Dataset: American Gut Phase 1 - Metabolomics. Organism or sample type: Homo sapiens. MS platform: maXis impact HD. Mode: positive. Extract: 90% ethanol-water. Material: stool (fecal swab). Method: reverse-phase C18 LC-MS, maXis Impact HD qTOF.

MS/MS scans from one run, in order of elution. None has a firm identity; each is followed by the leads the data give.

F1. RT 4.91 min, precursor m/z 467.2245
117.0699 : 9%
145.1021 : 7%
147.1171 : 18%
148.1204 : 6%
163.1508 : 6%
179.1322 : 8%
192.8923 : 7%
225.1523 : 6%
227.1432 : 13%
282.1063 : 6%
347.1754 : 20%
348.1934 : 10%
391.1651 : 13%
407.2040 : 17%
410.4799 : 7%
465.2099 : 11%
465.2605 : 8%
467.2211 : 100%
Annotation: Best ion formula, uncertain: C22H36NaO9+. A better scan would help confirm this.

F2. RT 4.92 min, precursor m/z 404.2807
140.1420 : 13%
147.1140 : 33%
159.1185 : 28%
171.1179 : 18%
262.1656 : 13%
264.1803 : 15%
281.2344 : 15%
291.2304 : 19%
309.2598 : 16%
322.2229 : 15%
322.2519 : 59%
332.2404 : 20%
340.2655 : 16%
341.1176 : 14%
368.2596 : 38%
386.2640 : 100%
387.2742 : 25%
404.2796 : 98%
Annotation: Best ion formula, uncertain: C24H38NO4+.

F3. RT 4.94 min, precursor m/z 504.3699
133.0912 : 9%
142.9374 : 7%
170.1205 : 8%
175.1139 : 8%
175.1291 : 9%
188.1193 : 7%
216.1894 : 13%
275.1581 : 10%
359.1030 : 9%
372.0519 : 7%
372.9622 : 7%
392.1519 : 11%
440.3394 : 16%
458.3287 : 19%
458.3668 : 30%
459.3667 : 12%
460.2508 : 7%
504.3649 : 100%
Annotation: Best ion formula, uncertain: C30H50NO5+. A better scan would help confirm this.

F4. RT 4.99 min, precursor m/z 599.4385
99.0809 : 8% <C6H11O+>
117.0916 : 100% <C6H13O2+>
133.0650 : 13% <C9H9O+>
146.0913 : 9%
147.0786 : 6%
150.9738 : 8%
171.1380 : 48% <C10H19O2+>
175.1321 : 43% <C9H19O3+>
177.1445 : 7%
181.9341 : 7%
225.2209 : 8% <C15H29O+>
229.0646 : 7%
233.1689 : 13%
291.2312 : 7% <C19H31O2+>
299.1671 : 11%
350.2801 : 11%
437.1316 : 7%
599.4363 : 15% <C30H63O11+ precursor>
Annotation: Tentatively PPG (10), CC(O)COC(C)COC(C)COC(C)COC(C)COC(C)COC(C)COC(C)COC(C)COC(C)CO (C30H62O11, [M+H]+). Likely class: Organooxygen compounds. Estimated probability 0.52.
Chance of each structure for C30H62O11 [M+H]+: 52% PPG (10), CC(O)COC(C)COC(C)COC(C)COC(C)COC(C)COC(C)COC(C)COC(C)COC(C)CO | 18% CC(O)COC(C)COC(C)COC(C)COC(C)COCC(C)OCC(C)OCC(C)OCC(C)OCC(C)O | 30% not listed

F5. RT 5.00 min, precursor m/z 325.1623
81.0701 : 10% <C6H9+>
98.9850 : 2%
106.0743 : 2%
123.1169 : 24% <C9H15+>
123.1446 : 2%
163.1492 : 1%
196.9670 : 1%
231.0988 : 2%
242.9356 : 1%
243.1545 : 3%
244.1364 : 2%
244.1652 : 1%
252.0663 : 1%
265.1385 : 11%
303.0501 : 2%
323.1532 : 1%
323.1821 : 13%
325.1624 : 100% <C15H26NaO6+ precursor>
Annotation: Best ion formula, uncertain: C15H26NaO6+. A better scan would help confirm this. Estimated probability 0.82.

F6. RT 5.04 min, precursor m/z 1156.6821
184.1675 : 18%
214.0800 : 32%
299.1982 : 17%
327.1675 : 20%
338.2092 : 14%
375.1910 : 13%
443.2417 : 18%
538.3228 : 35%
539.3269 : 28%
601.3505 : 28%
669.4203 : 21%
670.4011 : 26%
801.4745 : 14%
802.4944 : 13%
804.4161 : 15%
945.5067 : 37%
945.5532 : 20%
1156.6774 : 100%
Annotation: Not annotated.

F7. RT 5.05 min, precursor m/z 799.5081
117.0739 : 6%
118.0766 : 6%
168.1037 : 9%
193.1177 : 7%
215.1788 : 6% <C16H23+>
298.1929 : 8%
371.2545 : 7% <C22H36NaO3+>
372.2703 : 7%
409.2328 : 11% <C24H34NaO4+>
410.2416 : 6%
411.2545 : 100% <C26H35O4+>
412.2565 : 22%
413.2574 : 10%
477.2105 : 6%
566.6218 : 6%
606.2969 : 6%
643.0100 : 7%
747.7918 : 6%
Annotation: Ion formula C48H72NaO8+; adduct and structure open. A better scan would help confirm this. Estimated probability 0.91.

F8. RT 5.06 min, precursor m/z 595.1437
149.0247 : 61%
193.0493 : 100% <C10H9O4+>
237.0742 : 41% <C12H13O5+>
238.0801 : 14%
239.0790 : 9%
335.1855 : 8%
337.1174 : 8%
385.0926 : 63% <C20H17O8+>
386.0973 : 24%
426.7005 : 8%
429.1190 : 29% <C22H21O9+ (loss of C8H6O4)>
534.1049 : 13%
562.6671 : 7%
564.8906 : 8%
577.1349 : 60% <C30H25O12+ (loss of H2O)>
578.1345 : 35%
582.8041 : 8%
593.4453 : 8%
Annotation: Likely formula C30H26O13 ([M+H]+, ion C30H27O13+). A better scan would help confirm this. Estimated probability 0.73.
Chance of each structure for C30H26O13 [M+H]+: 39% O=C(O)c1ccc(C(=O)OCCOC(=O)c2ccc(C(=O)OCCOC(=O)c3ccc(C(=O)OCCO)cc3)cc2)cc1 | 3% O=C(O)c1ccc(C(=O)OCCOCCOCCOC(=O)c2ccc(C(=O)OC(=O)c3cccc(C(=O)O)c3)cc2)cc1 | 58% not listed
